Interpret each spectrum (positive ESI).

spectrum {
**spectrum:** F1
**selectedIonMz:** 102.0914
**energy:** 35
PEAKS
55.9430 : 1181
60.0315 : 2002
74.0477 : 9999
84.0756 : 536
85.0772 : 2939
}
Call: Ion formula probably C5H12NO+. Some main peaks are unassigned, so the spectrum may be mixed. RT = 27.1 min

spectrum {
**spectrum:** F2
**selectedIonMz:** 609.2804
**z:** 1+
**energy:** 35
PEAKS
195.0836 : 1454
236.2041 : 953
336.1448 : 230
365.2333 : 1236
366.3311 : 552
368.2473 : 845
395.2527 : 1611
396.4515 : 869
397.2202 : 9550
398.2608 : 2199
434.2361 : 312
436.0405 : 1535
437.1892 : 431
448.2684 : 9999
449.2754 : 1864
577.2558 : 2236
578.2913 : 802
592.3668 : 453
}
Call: Losses from the precursor: CH4O to 577.2558. Ion formula probably C33H41N2O9+. This scan alone may not settle the call. RT = 46.6 min

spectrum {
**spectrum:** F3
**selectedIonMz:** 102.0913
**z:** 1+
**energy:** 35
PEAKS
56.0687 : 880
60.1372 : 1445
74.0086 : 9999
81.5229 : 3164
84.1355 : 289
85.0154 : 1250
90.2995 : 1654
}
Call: Ion formula probably C5H12NO+. Some main peaks are unassigned, so the spectrum may be mixed. RT = 26.3 min

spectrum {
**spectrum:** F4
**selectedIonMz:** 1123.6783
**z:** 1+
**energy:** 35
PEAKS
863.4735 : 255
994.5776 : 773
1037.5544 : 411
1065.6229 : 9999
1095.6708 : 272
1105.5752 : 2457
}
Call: Tentatively Aureobasidin A, CCC(C)C1NC(=O)C2CCCN2C(=O)C(Cc2ccccc2)N(C)C(=O)C(Cc2ccccc2)NC(=O)C(C(C)C)N(C)C(=O)C(C(C)CC)OC(=O)C(C(C)(C)O)N(C)C(=O)C(CC(C)C)NC(=O)C(C(C)C)N(C)C1=O or a related isomer (C60H92N8O11, [M+Na]+). RT = 38.8 min.
Structure candidates for C60H92N8O11 [M+Na]+, most likely first: Aureobasidin A, CCC(C)C1NC(=O)C2CCCN2C(=O)C(Cc2ccccc2)N(C)C(=O)C(Cc2ccccc2)NC(=O)C(C(C)C)N(C)C(=O)C(C(C)CC)OC(=O)C(C(C)(C)O)N(C)C(=O)C(CC(C)C)NC(=O)C(C(C)C)N(C)C1=O 0.63; not listed 0.37

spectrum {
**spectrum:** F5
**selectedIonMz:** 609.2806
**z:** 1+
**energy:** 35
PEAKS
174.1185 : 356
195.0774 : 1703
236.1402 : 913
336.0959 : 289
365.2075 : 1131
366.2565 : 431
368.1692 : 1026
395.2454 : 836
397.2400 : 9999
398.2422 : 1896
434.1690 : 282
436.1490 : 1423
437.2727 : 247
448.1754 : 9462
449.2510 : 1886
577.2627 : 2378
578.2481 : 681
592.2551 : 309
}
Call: Tentatively Reserpine, COC(=O)C1C2CC3c4[nH]c5cc(OC)ccc5c4CCN3CC2CC(OC(=O)c2cc(OC)c(OC)c(OC)c2)C1OC (C33H40N2O9, [M+H]+). This scan alone may not settle the call. RT = 10.9 min.
Structure candidates for C33H40N2O9 [M+H]+, most likely first: Reserpine, COC(=O)C1C2CC3c4[nH]c5cc(OC)ccc5c4CCN3CC2CC(OC(=O)c2cc(OC)c(OC)c(OC)c2)C1OC 0.66; Methoserpidine, COC(=O)C1C2CC3c4[nH]c5ccc(OC)cc5c4CCN3CC2CC(OC(=O)c2cc(OC)c(OC)c(OC)c2)C1OC 0.14; not listed 0.20

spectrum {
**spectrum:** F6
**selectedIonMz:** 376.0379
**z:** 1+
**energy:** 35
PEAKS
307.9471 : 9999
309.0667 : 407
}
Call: Ion formula probably C15H17Cl3N3O2+. This scan alone may not settle the call. Some main peaks are unassigned, so the spectrum may be mixed. RT = 49.5 min

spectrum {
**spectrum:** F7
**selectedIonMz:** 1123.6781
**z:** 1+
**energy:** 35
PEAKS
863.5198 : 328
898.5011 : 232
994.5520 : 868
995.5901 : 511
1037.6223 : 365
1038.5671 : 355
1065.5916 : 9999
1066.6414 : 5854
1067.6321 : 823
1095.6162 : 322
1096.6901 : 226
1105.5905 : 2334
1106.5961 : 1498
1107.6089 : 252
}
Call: Tentatively Aureobasidin A, CCC(C)C1NC(=O)C2CCCN2C(=O)C(Cc2ccccc2)N(C)C(=O)C(Cc2ccccc2)NC(=O)C(C(C)C)N(C)C(=O)C(C(C)CC)OC(=O)C(C(C)(C)O)N(C)C(=O)C(CC(C)C)NC(=O)C(C(C)C)N(C)C1=O or a related isomer (C60H92N8O11, [M+Na]+). This scan alone may not settle the call. RT = 50.4 min.
Structure candidates for C60H92N8O11 [M+Na]+, most likely first: Aureobasidin A, CCC(C)C1NC(=O)C2CCCN2C(=O)C(Cc2ccccc2)N(C)C(=O)C(Cc2ccccc2)NC(=O)C(C(C)C)N(C)C(=O)C(C(C)CC)OC(=O)C(C(C)(C)O)N(C)C(=O)C(CC(C)C)NC(=O)C(C(C)C)N(C)C1=O 0.14; not listed 0.86

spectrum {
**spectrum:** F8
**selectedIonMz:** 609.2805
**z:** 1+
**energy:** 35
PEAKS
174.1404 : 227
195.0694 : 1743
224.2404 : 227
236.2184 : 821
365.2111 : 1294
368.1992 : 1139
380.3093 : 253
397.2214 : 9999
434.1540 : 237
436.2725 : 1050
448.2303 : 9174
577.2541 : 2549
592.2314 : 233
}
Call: Losses from the precursor: CH4O to 577.2541. Tentatively Reserpine, COC(=O)C1C2CC3c4[nH]c5cc(OC)ccc5c4CCN3CC2CC(OC(=O)c2cc(OC)c(OC)c(OC)c2)C1OC (C33H40N2O9, [M+H]+). This scan alone may not settle the call. RT = 10.2 min.
Structure candidates for C33H40N2O9 [M+H]+, most likely first: Reserpine, COC(=O)C1C2CC3c4[nH]c5cc(OC)ccc5c4CCN3CC2CC(OC(=O)c2cc(OC)c(OC)c(OC)c2)C1OC 0.63; not listed 0.37

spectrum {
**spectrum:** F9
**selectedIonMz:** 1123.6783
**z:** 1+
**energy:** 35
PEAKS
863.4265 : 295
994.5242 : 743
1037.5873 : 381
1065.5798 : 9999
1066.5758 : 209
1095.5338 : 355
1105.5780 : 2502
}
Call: Ion formula probably C60H92N8NaO11+. This scan alone may not settle the call. Some main peaks are unassigned, so the spectrum may be mixed. RT = 44.7 min

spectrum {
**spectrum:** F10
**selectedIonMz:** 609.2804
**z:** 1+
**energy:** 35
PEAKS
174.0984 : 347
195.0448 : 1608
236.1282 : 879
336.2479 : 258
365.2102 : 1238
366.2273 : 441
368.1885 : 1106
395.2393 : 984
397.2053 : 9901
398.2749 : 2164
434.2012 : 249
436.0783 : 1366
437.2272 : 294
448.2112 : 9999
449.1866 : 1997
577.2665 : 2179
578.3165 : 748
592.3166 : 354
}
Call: Fragments: 448.2112 C27H30NO5+, 366.2273 C20H32NO5+, 236.1282 C13H18NO3+, 195.0448 C13H7O2+. Tentatively Reserpine, COC(=O)C1C2CC3c4[nH]c5cc(OC)ccc5c4CCN3CC2CC(OC(=O)c2cc(OC)c(OC)c(OC)c2)C1OC (C33H40N2O9, [M+H]+). RT = 51.9 min.
Structure candidates for C33H40N2O9 [M+H]+, most likely first: Reserpine, COC(=O)C1C2CC3c4[nH]c5cc(OC)ccc5c4CCN3CC2CC(OC(=O)c2cc(OC)c(OC)c(OC)c2)C1OC 0.56; Methoserpidine, COC(=O)C1C2CC3c4[nH]c5ccc(OC)cc5c4CCN3CC2CC(OC(=O)c2cc(OC)c(OC)c(OC)c2)C1OC 0.24; not listed 0.20

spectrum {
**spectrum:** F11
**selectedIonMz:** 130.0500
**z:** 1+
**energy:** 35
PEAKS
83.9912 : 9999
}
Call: Ion formula probably C5H8NO3+. This scan alone may not settle the call. Some main peaks are unassigned, so the spectrum may be mixed. RT = 10.4 min

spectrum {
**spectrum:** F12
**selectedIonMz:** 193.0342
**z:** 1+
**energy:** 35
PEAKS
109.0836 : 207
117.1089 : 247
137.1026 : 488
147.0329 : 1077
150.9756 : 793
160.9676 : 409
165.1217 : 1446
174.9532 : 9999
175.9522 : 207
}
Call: Reads as inorganic or metal-containing ion. RT = 10.3 min

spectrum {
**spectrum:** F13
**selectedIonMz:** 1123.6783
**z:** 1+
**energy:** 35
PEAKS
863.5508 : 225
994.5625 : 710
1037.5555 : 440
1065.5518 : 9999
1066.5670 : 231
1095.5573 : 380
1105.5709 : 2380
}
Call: Ion formula probably C60H92N8NaO11+. This scan alone may not settle the call. Some main peaks are unassigned, so the spectrum may be mixed. RT = 43.4 min

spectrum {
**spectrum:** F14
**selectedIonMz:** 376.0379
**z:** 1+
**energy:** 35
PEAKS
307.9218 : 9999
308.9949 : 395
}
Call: Ion formula C15H17Cl3N3O2+; adduct and structure open. This scan alone may not settle the call. Some main peaks are unassigned, so the spectrum may be mixed. RT = 27.0 min

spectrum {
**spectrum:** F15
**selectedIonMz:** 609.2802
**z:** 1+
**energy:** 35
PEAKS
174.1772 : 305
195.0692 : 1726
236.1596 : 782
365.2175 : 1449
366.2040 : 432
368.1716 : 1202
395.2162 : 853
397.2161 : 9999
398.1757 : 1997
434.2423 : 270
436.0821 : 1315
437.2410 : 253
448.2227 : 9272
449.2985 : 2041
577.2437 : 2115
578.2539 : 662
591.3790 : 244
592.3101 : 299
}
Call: Fragment formulas: 398.1757 C26H24NO3+, 395.2162 C20H31N2O6+, 368.1716 C18H26NO7+, 365.2175 C17H33O8+. Tentatively Reserpine, COC(=O)C1C2CC3c4[nH]c5cc(OC)ccc5c4CCN3CC2CC(OC(=O)c2cc(OC)c(OC)c(OC)c2)C1OC (C33H40N2O9, [M+H]+). RT = 13.3 min.
Structure candidates for C33H40N2O9 [M+H]+, most likely first: Reserpine, COC(=O)C1C2CC3c4[nH]c5cc(OC)ccc5c4CCN3CC2CC(OC(=O)c2cc(OC)c(OC)c(OC)c2)C1OC 0.56; Methoserpidine, COC(=O)C1C2CC3c4[nH]c5ccc(OC)cc5c4CCN3CC2CC(OC(=O)c2cc(OC)c(OC)c(OC)c2)C1OC 0.15; not listed 0.29

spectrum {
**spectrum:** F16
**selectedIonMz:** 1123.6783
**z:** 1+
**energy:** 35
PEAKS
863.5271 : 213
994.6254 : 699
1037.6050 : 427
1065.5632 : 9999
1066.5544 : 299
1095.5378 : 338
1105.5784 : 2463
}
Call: Ion formula probably C60H92N8NaO11+. This scan alone may not settle the call. Some main peaks are unassigned, so the spectrum may be mixed. RT = 33.5 min

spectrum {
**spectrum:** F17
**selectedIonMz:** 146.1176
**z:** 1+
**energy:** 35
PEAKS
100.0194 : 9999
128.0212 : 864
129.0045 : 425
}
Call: Ion formula probably C7H16NO2+. Some main peaks are unassigned, so the spectrum may be mixed. RT = 16.1 min

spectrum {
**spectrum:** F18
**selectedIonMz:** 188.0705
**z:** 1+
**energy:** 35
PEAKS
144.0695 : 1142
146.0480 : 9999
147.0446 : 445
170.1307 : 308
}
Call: Ion formula probably C11H10NO2+. Another ion of the same compound would help confirm this. Some main peaks are unassigned, so the spectrum may be mixed. RT = 17.2 min

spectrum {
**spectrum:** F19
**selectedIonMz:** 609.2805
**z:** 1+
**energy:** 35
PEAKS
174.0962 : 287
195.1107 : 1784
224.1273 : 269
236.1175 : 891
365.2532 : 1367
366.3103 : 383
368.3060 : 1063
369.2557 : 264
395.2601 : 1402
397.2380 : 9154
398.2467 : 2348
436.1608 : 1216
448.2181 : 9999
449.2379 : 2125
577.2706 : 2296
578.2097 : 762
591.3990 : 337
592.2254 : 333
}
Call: Tentatively Reserpine, COC(=O)C1C2CC3c4[nH]c5cc(OC)ccc5c4CCN3CC2CC(OC(=O)c2cc(OC)c(OC)c(OC)c2)C1OC (C33H40N2O9, [M+H]+). This scan alone may not settle the call. RT = 48.9 min.
Structure candidates for C33H40N2O9 [M+H]+, most likely first: Reserpine, COC(=O)C1C2CC3c4[nH]c5cc(OC)ccc5c4CCN3CC2CC(OC(=O)c2cc(OC)c(OC)c(OC)c2)C1OC 0.52; Methoserpidine, COC(=O)C1C2CC3c4[nH]c5ccc(OC)cc5c4CCN3CC2CC(OC(=O)c2cc(OC)c(OC)c(OC)c2)C1OC 0.21; not listed 0.27

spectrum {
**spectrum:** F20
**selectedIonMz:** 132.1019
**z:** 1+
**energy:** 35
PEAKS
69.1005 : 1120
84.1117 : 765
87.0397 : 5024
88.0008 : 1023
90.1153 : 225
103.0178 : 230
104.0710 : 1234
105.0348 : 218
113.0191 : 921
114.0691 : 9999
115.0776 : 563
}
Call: Losses from the precursor: C2H4 to 104.0710. Ion formula probably C6H14NO2+. Some main peaks are unassigned, so the spectrum may be mixed. RT = 11.9 min

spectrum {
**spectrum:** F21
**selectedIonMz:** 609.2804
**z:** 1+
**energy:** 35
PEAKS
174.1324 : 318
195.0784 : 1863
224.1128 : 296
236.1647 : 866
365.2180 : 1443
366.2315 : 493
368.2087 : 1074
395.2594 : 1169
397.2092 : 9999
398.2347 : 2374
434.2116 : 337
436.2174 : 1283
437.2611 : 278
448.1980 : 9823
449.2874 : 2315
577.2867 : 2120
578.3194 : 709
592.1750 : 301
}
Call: Assigned ions: 448.1980 C23H30NO8+, 395.2594 C26H35O3+, 368.2087 C19H30NO6+, 365.2180 C17H33O8+. Tentatively Reserpine, COC(=O)C1C2CC3c4[nH]c5cc(OC)ccc5c4CCN3CC2CC(OC(=O)c2cc(OC)c(OC)c(OC)c2)C1OC (C33H40N2O9, [M+H]+). RT = 26.4 min.
Structure candidates for C33H40N2O9 [M+H]+, most likely first: Reserpine, COC(=O)C1C2CC3c4[nH]c5cc(OC)ccc5c4CCN3CC2CC(OC(=O)c2cc(OC)c(OC)c(OC)c2)C1OC 0.56; not listed 0.44

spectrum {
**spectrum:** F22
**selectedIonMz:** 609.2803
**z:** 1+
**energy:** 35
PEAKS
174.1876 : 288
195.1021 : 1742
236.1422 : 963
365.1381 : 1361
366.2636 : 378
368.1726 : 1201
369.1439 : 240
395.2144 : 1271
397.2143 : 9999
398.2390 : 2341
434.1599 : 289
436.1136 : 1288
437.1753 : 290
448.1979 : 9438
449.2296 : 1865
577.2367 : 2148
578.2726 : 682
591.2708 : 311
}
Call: Assigned ions: 448.1979 C23H30NO8+, 368.1726 C18H26NO7+, 365.1381 C22H21O5+, 236.1422 C17H18N+, 195.1021 C11H15O3+. Tentatively Reserpine, COC(=O)C1C2CC3c4[nH]c5cc(OC)ccc5c4CCN3CC2CC(OC(=O)c2cc(OC)c(OC)c(OC)c2)C1OC (C33H40N2O9, [M+H]+). Class: Corynanthean-type alkaloids. RT = 29.4 min.
Structure candidates for C33H40N2O9 [M+H]+, most likely first: Reserpine, COC(=O)C1C2CC3c4[nH]c5cc(OC)ccc5c4CCN3CC2CC(OC(=O)c2cc(OC)c(OC)c(OC)c2)C1OC 0.56; Methoserpidine, COC(=O)C1C2CC3c4[nH]c5ccc(OC)cc5c4CCN3CC2CC(OC(=O)c2cc(OC)c(OC)c(OC)c2)C1OC 0.13; not listed 0.31

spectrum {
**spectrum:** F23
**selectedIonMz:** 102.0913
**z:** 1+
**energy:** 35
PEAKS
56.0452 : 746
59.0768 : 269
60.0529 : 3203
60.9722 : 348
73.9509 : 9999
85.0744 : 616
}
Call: Ion formula probably C5H12NO+. Some main peaks are unassigned, so the spectrum may be mixed. RT = 24.8 min

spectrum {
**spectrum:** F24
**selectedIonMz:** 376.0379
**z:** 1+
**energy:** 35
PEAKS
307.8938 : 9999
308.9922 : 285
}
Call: Ion formula C15H17Cl3N3O2+; adduct and structure open. This scan alone may not settle the call. Some main peaks are unassigned, so the spectrum may be mixed. RT = 10.1 min

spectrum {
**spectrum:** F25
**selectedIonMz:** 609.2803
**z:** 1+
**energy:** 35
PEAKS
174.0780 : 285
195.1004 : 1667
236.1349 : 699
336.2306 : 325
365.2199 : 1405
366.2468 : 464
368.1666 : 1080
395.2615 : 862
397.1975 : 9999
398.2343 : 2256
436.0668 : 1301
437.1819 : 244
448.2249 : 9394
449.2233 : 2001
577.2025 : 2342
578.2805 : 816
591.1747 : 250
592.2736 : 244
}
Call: Tentatively Reserpine, COC(=O)C1C2CC3c4[nH]c5cc(OC)ccc5c4CCN3CC2CC(OC(=O)c2cc(OC)c(OC)c(OC)c2)C1OC (C33H40N2O9, [M+H]+). This scan alone may not settle the call. RT = 18.9 min.
Structure candidates for C33H40N2O9 [M+H]+, most likely first: Reserpine, COC(=O)C1C2CC3c4[nH]c5cc(OC)ccc5c4CCN3CC2CC(OC(=O)c2cc(OC)c(OC)c(OC)c2)C1OC 0.52; Methoserpidine, COC(=O)C1C2CC3c4[nH]c5ccc(OC)cc5c4CCN3CC2CC(OC(=O)c2cc(OC)c(OC)c(OC)c2)C1OC 0.13; not listed 0.35

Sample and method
Source given for the study: Cucurbita maxima
Instrument: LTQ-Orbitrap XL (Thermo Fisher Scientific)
Sample metadata: isolate: KDRI2022_SE67_CM0001; tissue: fruit; organism: Cucurbita maxima; treatment: raw
Title: LC-MS analysis of boiled squash
Repository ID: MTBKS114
